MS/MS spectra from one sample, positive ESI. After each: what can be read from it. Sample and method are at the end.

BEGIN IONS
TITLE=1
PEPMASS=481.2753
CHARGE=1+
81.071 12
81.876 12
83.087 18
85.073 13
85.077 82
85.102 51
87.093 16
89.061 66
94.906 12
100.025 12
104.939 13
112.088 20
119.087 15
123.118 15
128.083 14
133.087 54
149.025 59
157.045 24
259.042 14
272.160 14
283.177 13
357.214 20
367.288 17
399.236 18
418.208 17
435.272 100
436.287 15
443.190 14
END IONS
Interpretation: Mass differences fit CH2O2 to 435.272. Low-mass fragments fit 123.118 C9H15+, 119.087 C9H11+, 87.093 C4H11N2+. RT 346 s.

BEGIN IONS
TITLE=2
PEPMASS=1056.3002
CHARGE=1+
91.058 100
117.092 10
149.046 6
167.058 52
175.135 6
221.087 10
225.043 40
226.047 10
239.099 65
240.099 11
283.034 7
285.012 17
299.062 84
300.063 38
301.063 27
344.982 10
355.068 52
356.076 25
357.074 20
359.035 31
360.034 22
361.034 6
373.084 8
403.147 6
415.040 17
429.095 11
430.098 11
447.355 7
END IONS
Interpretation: Reads as siloxane background ion. Confidence 0.95. RT 389 s.

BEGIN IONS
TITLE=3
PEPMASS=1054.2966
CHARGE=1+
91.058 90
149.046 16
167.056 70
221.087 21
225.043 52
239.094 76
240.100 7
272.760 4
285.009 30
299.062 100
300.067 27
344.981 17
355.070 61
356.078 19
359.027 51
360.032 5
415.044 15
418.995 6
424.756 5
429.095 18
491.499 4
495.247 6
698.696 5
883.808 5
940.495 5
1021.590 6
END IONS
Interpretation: Reads as siloxane background ion. Confidence 0.95. RT 397 s.

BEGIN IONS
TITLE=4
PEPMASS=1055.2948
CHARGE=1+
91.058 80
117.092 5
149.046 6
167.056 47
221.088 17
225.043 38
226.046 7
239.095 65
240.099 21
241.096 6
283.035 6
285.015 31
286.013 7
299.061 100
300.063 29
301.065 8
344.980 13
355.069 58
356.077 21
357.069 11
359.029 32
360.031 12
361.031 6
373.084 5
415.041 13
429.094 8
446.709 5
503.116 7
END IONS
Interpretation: Reads as siloxane background ion. Confidence 0.95. RT 403 s.

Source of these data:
Source: Homo sapiens
Acquired on: Q Exactive
Preparation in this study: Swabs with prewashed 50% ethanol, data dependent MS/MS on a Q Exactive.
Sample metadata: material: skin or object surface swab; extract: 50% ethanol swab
Data set: MS Group 4 Person 4.1 through 4.4
